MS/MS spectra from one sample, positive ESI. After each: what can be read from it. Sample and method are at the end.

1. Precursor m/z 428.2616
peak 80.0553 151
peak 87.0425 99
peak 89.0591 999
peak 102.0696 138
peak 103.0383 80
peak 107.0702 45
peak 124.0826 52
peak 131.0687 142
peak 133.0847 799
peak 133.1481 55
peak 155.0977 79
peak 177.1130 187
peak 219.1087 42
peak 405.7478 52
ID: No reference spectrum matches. No formula scored well. Small ions: 103.0383 C4H7O3+, 89.0591 C4H9O2+. Possible markers: 89.0591 (polyethylene glycol unit). Retention time: 2.6 min.

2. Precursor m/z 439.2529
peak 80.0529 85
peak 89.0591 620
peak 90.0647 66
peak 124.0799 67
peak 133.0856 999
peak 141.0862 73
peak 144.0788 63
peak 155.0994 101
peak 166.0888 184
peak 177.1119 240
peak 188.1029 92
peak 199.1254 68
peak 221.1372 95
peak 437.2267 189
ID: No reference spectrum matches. No formula scored well. Small ions: 133.0856 C6H13O3+, 89.0591 C4H9O2+. Possible markers: 133.0856 (polyethylene glycol unit), 89.0591 (polyethylene glycol unit). Retention time: 2.6 min.

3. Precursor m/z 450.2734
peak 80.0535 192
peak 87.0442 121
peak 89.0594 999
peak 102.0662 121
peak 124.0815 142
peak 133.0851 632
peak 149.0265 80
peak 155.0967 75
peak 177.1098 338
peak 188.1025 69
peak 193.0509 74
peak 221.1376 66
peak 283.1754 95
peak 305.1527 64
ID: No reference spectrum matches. No formula scored well. Small ions: 102.0662 C3H8N3O+, 89.0594 C4H9O2+, 87.0442 C4H7O2+. Possible markers: 89.0594 (polyethylene glycol unit). Retention time: 2.6 min.

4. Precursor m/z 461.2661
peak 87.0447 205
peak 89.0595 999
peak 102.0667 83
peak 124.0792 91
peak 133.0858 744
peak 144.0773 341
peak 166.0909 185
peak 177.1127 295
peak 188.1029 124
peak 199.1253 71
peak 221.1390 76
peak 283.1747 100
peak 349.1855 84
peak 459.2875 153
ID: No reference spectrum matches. No formula scored well. Small ions: 133.0858 C6H13O3+, 89.0595 C4H9O2+. Possible markers: 133.0858 (polyethylene glycol unit), 89.0595 (polyethylene glycol unit). Retention time: 2.6 min.

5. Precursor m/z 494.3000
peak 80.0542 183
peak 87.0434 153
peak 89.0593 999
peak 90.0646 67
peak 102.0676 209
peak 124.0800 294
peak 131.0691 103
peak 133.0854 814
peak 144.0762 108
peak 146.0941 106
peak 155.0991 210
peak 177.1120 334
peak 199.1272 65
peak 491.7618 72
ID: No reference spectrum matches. No formula scored well. Small ions: 144.0762 C5H10N3O2+, 133.0854 C6H13O3+, 89.0593 C4H9O2+, 87.0434 C4H7O2+. Possible markers: 133.0854 (polyethylene glycol unit), 89.0593 (polyethylene glycol unit). Retention time: 2.6 min.

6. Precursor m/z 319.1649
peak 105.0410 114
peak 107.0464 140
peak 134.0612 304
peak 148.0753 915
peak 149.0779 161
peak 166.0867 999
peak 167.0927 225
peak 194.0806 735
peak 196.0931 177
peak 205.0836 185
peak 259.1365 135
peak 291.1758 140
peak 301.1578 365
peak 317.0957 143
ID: Likely formula C17H22N2O4 ([M+H]+, ion C17H23N2O4+). Retention time: 2.6 min.
Fragment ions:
  194.0806 C10H12NO3+ loss of C7H11NO
  166.0867 C9H12NO2+ loss of C8H11NO2
  148.0753 C9H10NO+ loss of C8H13NO3
Ranked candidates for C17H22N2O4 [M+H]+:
  CCc1c(Cc2[nH]c(C(=O)O)c(C)c2CC)[nH]c(C(=O)O)c1C (0.19)
  not listed (0.81)

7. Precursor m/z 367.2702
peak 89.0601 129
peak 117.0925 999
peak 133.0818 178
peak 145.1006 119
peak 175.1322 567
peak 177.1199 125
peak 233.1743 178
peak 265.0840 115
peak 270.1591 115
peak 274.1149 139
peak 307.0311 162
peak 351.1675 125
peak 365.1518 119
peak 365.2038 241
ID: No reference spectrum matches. No formula scored well. Small ions: 145.1006 C11H13+, 89.0601 C4H9O2+. Retention time: 2.6 min.

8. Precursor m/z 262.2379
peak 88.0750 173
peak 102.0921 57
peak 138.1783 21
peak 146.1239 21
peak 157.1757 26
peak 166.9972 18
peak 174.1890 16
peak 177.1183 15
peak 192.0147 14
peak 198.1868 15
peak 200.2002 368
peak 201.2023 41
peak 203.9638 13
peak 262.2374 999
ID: Likely formula C14H31NO3 ([M+H]+, ion C14H32NO3+). This scan alone may not settle the call. Retention time: 2.7 min.
Fragment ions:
  262.2374 C14H32NO3+ (precursor)
  200.2002 C12H26NO+ loss of C2H6O2
  102.0921 C5H12NO+ loss of C9H20O2
  88.0750 C4H10NO+ loss of C10H22O2

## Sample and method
Sample origin: Homo sapiens
Instrument: maXis
Sample: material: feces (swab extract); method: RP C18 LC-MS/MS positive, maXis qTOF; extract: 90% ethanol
Project: AMG 500 antibiotics 09222016
Tags: Fecal, American Gut, antibiotic
Accession: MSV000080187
